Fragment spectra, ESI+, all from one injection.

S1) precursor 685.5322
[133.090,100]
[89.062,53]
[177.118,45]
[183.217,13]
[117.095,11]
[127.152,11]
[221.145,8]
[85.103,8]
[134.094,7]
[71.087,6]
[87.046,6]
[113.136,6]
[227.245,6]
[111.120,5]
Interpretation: Small ions: 87.046 C4H7O2+, 85.103 C6H13+, 71.087 C5H11+. tR 443 s.

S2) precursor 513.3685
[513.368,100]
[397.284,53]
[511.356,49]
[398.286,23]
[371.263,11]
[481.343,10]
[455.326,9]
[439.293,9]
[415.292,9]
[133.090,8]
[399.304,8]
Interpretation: Precursor loses CH4O to 481.343. Tentative formulas, best first: C31H49N2O4+ 0.29. tR 480 s.

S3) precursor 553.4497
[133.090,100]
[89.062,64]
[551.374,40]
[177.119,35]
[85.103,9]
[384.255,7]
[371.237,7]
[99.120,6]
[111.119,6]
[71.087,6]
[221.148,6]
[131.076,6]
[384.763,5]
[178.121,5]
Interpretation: Small ions: 111.119 C8H15+, 85.103 C6H13+, 71.087 C5H11+. tR 440 s.

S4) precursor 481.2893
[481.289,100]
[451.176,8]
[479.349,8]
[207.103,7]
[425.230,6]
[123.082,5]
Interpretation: Tentative composition C32H37N2O2+. A better scan would help confirm this. tR 493 s.

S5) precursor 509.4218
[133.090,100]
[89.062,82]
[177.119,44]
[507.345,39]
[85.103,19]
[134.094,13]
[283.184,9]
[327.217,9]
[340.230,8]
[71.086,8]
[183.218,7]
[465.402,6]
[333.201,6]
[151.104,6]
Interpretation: Small ions: 85.103 C6H13+, 71.086 C5H11+. tR 441 s.

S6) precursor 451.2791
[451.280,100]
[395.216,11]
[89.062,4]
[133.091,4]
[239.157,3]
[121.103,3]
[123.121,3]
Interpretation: Tentative composition C27H40NaO4+. Another ion of the same compound would help confirm this. tR 471 s.
Peaks: 121.103: C9H13+; 395.216: C23H32NaO4+ (loss of C4H8); 451.280: precursor

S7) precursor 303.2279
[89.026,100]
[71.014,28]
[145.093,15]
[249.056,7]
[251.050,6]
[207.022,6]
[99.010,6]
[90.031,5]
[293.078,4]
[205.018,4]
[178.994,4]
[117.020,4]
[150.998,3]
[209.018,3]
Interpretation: Small ions: 71.014 C3H3O2+. Tentative formulas, best first: C15H31N2O4+ 0.14. tR 445 s.

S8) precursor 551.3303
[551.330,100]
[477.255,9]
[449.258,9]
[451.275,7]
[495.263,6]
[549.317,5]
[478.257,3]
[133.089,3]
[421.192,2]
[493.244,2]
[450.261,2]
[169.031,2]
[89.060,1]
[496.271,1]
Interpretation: Tentative composition C33H44FN2O4+. A better scan would help confirm this. tR 504 s.
Peaks: 169.031: C8H6FO3+; 421.192: C25H26FN2O3+; 477.255: C29H34FN2O3+ (loss of C4H10O); 495.263: C29H36FN2O4+ (loss of C4H8); 551.330: precursor
Structure candidates for C33H43FN2O4 [M+H]+, most likely first: Cc1nc2c(cc(C3CCC(C)(C)CC3)n2C)c(-c2cc(F)c3c(c2C)CCCO3)c1C(OC(C)(C)C)C(=O)O 27%; not listed 73%

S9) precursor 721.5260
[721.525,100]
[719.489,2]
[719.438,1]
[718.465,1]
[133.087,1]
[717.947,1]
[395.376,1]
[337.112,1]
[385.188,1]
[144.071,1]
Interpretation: Tentative composition C40H74NaO9+. Another ion of the same compound would help confirm this. tR 472 s.

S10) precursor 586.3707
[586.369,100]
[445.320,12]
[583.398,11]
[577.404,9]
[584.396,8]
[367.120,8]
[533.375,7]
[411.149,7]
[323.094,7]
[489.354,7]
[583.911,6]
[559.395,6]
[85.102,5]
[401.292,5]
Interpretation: Small ions: 85.102 C6H13+. tR 507 s.

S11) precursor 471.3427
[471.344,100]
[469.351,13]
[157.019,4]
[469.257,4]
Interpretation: Tentative composition C30H47O4+. A better scan would help confirm this. tR 484 s.

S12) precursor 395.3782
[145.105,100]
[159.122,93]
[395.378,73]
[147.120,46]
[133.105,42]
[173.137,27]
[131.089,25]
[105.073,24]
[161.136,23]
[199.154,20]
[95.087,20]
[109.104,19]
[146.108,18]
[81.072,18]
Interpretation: Small ions: 95.087 C7H11+, 81.072 C6H9+. tR 472 s.

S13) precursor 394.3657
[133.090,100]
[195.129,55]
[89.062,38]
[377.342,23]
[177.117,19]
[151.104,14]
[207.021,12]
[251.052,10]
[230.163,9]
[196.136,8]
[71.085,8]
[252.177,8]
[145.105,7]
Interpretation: Precursor loses NH3 to 377.342. Small ions: 71.085 C5H11+. tR 457 s.

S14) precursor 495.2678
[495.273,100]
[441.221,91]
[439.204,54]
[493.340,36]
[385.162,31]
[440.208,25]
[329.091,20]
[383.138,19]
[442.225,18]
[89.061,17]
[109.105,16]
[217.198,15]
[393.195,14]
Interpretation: Likely formula C30H39O4P ([M+H]+, ion C30H40O4P+). A better scan would help confirm this. tR 483 s.
Peaks: 217.198: C16H25+; 329.091: C18H18O4P+; 383.138: C22H24O4P+; 439.204: C26H32O4P+ (loss of C4H8); 441.221: C26H34O4P+ (loss of C4H6)
Structure candidates for C30H39O4P [M+H]+, most likely first: tris(4-tert-butylphenyl) phosphate, CC(C)(C)c1ccc(OP(=O)(Oc2ccc(C(C)(C)C)cc2)Oc2ccc(C(C)(C)C)cc2)cc1 33%; tris[4-(2-methylpropyl)phenyl] phosphate, CC(C)Cc1ccc(OP(=O)(Oc2ccc(CC(C)C)cc2)Oc2ccc(CC(C)C)cc2)cc1 10%; not listed 57%

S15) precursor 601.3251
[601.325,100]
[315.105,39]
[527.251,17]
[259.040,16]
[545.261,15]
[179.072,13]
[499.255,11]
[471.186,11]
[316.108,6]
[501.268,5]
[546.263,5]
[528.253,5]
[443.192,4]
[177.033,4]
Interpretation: Precursor loses C4H8 to 545.261. Tentative formulas, best first: C30H49O12+ 0.17. tR 492 s.

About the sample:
Source: Homo sapiens
Instrument: maXis
Study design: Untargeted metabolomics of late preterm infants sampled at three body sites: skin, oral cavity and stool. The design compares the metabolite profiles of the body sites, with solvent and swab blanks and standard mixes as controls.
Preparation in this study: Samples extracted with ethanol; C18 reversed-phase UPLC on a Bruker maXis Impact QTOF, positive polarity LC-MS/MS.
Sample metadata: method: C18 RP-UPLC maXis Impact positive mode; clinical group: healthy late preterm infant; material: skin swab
